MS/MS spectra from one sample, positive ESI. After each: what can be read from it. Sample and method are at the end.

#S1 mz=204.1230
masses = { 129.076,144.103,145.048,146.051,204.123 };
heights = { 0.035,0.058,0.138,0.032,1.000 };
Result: Composition C9H18NO4+; not identified further. A better scan would help confirm this. Retention 0.5 min.

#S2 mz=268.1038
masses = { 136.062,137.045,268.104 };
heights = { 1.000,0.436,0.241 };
label = ["C5H6N5+ protonated adenine","C5H5N4O+","C10H14N5O4+ (precursor)"]
Result: [M+H]+ of C10H13N5O4, probably Adenosine, Nc1ncnc2c1ncn2C1OC(CO)C(O)C1O. Likely class: Purine nucleosides. Retention 0.6 min.
Possible structures for C10H13N5O4 [M+H]+ (probability): Adenosine, Nc1ncnc2c1ncn2C1OC(CO)C(O)C1O: 84% | something else: 16%

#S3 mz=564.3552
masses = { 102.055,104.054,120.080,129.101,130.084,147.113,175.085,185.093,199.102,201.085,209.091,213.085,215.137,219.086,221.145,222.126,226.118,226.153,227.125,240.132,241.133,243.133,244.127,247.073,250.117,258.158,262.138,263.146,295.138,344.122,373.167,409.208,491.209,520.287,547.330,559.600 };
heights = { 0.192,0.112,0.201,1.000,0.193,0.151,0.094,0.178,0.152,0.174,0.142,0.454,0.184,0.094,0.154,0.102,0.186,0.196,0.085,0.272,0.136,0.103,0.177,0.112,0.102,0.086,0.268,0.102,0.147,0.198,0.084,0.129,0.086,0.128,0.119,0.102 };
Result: Tentative composition C24H54NO13+. A better scan would help confirm this. Some main peaks are unassigned, so the spectrum may be mixed. Retention 3.7 min.

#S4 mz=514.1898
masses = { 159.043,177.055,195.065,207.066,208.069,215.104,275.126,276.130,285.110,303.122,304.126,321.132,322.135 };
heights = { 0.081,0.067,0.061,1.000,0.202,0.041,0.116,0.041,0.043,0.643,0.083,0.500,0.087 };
label = ["C10H7O2+","C10H9O3+","C10H11O4+","C11H11O4+","","","C16H19O4+","","C17H17O4+","C17H19O5+","","C17H21O6+",""]
Result: Likely mycophenolic acid acyl glucuronide, COc1c(C)c2c(c(O)c1CC=C(C)CCC(=O)OC1OC(C(=O)O)C(O)C(O)C1O)C(=O)OC2 or a close isomer (C23H28O12, [M+NH4]+). Likely class: Organooxygen compounds. Retention 4.5 min.
Possible structures for C23H28O12 [M+NH4]+ (probability): mycophenolic acid acyl glucuronide, COc1c(C)c2c(c(O)c1CC=C(C)CCC(=O)OC1OC(C(=O)O)C(O)C(O)C1O)C(=O)OC2: 70% | mycophenolic acid glucuronide, COc1c(C)c2c(c(OC3OC(C(=O)O)C(O)C(O)C3O)c1CC=C(C)CCC(=O)O)C(=O)OC2: 14% | something else: 16%

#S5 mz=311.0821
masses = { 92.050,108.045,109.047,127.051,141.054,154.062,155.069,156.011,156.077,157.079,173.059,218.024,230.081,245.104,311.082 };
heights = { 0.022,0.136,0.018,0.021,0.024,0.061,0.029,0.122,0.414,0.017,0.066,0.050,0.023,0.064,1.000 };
label = ["C6H6N+ (piece *c1ccc(N)cc1)","C6H6NO+","","C5H7N2O2+","C7H9O3+","C6H8N3O2+ (piece *Nc1cc(OC)nc(OC)n1)","","C6H6NO2S+ (piece *S(=O)(=O)c1ccc(N)cc1)","C6H10N3O2+ (piece *Nc1cc(OC)nc(OC)n1)","","","C6H8N3O4S+ (piece *S(=O)(=O)Nc1cc(OC)nc(OC)n1)","","C12H13N4O2+ (loss of H2O2S)","C12H15N4O4S+ (precursor)"]
Result: [M+H]+ of C12H14N4O4S, probably Sulfadimethoxine, COc1cc(NS(=O)(=O)c2ccc(N)cc2)nc(OC)n1. Likely class: Benzene and substituted derivatives. Retention 4.6 min.
Possible structures for C12H14N4O4S [M+H]+ (probability): Sulfadimethoxine, COc1cc(NS(=O)(=O)c2ccc(N)cc2)nc(OC)n1: 78% | sulphamoprine, COc1cc(OC)nc(NS(=O)(=O)c2ccc(N)cc2)n1: 9% | Sulfadoxine, COc1ncnc(NS(=O)(=O)c2ccc(N)cc2)c1OC: 5% | something else: 8%

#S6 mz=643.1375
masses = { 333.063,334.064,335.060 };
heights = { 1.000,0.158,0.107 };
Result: Tentative composition C24H28N8NaO8S2+. Retention 4.6 min.

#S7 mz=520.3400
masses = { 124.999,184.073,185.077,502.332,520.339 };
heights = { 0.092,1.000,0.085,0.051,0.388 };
label = ["","","","C26H49NO6P+ (loss of H2O)","C26H51NO7P+ (precursor)"]
Result: Likely formula C26H50NO7P ([M+H]+, ion C26H51NO7P+). Likely class: Glycerophospholipids. Retention 7.3 min.

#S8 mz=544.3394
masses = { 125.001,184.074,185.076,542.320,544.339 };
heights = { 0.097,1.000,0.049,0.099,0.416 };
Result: A weak lead: LPC 20:4, C28H50NO7P, [M+H]+. Retention 7.3 min.

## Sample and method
Sample origin: Homo sapiens
Acquired on: maXis
Preparation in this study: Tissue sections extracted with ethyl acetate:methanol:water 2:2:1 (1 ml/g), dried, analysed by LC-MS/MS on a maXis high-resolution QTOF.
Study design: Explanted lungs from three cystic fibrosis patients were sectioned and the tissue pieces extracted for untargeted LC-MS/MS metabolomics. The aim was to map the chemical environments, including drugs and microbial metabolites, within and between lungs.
This injection: clinical group: cystic fibrosis; extract: ethyl acetate:methanol:water 2:2:1; material: lung tissue
Study: Cystic Fibrosis Human lung tissue
